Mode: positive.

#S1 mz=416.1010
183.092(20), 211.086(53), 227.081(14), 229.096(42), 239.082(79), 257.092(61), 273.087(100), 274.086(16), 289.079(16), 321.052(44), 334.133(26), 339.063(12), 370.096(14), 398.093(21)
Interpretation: Losses from the precursor: CH2O2 to 370.096. Eluted at 3.4 min.

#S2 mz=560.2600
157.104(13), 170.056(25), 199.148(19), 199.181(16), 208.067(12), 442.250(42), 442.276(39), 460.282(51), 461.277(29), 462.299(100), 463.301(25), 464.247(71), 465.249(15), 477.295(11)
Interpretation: No annotation. Eluted at 3.5 min.

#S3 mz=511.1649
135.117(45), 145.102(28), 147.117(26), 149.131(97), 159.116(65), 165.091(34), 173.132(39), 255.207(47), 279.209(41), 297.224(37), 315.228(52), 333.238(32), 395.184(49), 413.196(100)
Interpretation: By mass alone: 173.132 C13H17+, 147.117 C11H15+, 135.117 C10H15+. Eluted at 3.6 min.

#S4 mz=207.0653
121.064(21) C8H9O+ loss of C3H2O3, 133.027(7) C8H5O2+ loss of C3H6O2, 148.035(9), 148.053(11), 149.022(19) C8H5O3+ loss of C3H6O, 151.074(19) C9H11O2+ loss of C2O2, 162.032(10), 163.019(11), 163.040(39), 163.074(13) C10H11O2+ loss of CO2, 164.047(49), 192.042(85), 193.044(10), 207.065(100) C11H11O4+ precursor
Interpretation: Likely Citropten, COc1cc(OC)c2ccc(=O)oc2c1 (C11H10O4, [M+H]+). Likely class: Coumarins and derivatives. Confidence 0.79. Eluted at 4.4 min.
Ranked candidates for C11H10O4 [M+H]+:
0.79 Citropten, COc1cc(OC)c2ccc(=O)oc2c1
0.21 something else

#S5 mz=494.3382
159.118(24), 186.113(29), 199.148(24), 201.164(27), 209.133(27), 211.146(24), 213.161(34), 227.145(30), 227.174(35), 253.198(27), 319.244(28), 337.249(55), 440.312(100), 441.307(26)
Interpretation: No annotation. Eluted at 4.7 min.

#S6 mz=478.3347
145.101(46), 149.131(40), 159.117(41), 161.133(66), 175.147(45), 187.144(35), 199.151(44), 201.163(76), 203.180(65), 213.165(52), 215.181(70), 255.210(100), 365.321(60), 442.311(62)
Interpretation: Losses from the precursor: 2 H2O to 442.311. By mass alone: 161.133 C12H17+, 159.117 C12H15+, 145.101 C11H13+. Candidate ion formulas, none certain: C28H48NO3S+ (92% of fragment height). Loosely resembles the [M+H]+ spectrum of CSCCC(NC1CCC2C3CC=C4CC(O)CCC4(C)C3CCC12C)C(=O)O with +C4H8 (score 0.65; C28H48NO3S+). Eluted at 5.0 min.

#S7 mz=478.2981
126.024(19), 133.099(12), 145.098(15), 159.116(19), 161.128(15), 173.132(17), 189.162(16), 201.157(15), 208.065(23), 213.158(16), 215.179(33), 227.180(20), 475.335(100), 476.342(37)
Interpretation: By mass alone: 173.132 C13H17+, 159.116 C12H15+. Eluted at 5.1 min.

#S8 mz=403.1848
199.124(9) C13H15N2+, 200.094(9), 213.101(9) C13H13N2O+, 227.123(13) C7H19N2O6+, 241.095(6) C14H13N2O2+, 255.110(28) C15H15N2O2+, 256.119(6) C12H18NO5+, 273.125(100) C20H17O+, 274.122(13) C19H16NO+, 283.106(29) C16H15N2O3+, 301.117(46) C16H17N2O4+, 302.124(7), 333.142(11) C17H21N2O5+ loss of C4H6O, 361.136(15) C18H21N2O6+ loss of C3H6
Interpretation: Likely formula C21H26N2O6 ([M+H]+, ion C21H27N2O6+). Confidence 0.80. Eluted at 5.1 min.

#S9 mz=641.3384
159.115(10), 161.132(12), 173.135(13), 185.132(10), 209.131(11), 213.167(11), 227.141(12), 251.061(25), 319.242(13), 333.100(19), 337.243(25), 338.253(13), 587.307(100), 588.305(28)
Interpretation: Losses from the precursor: 3 H2O to 587.307. By mass alone: 161.132 C12H17+. Eluted at 5.2 min.

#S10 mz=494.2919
126.022(100) C2H8NO3S+, 133.097(29), 145.100(33) C11H13+, 157.104(27) C9H17S+, 159.117(28) C12H15+, 173.133(22), 199.149(24) C15H19+, 208.068(34), 213.166(27) C13H25S+, 215.171(21), 227.179(31) C17H23+, 245.190(25) C17H25O+, 351.268(31), 369.270(37)
Interpretation: Best ion formula, uncertain: C27H44NO5S+. Confidence 0.89. Eluted at 5.4 min.

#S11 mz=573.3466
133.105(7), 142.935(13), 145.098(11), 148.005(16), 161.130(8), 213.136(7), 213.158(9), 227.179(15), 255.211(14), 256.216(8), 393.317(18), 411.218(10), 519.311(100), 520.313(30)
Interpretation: Losses from the precursor: 3 H2O to 519.311. Eluted at 5.5 min.

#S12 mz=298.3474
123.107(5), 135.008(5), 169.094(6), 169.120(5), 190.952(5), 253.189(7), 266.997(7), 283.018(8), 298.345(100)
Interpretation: Best ion formula, uncertain: C20H44N+. Eluted at 6.4 min.

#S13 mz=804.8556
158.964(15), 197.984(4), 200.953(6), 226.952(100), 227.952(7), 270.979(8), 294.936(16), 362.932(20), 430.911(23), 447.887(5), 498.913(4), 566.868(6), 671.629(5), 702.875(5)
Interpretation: Probably not a sample metabolite as such: salt cluster ion, C12H22O21S2Na7K2+. Confidence 0.56. Eluted at 11.5 min.

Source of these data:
Source given for the study: animalia
MS platform: maXis
Preparation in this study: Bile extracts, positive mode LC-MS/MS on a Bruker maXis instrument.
Material: bile
Method: positive mode LC-MS/MS, maXis
Project: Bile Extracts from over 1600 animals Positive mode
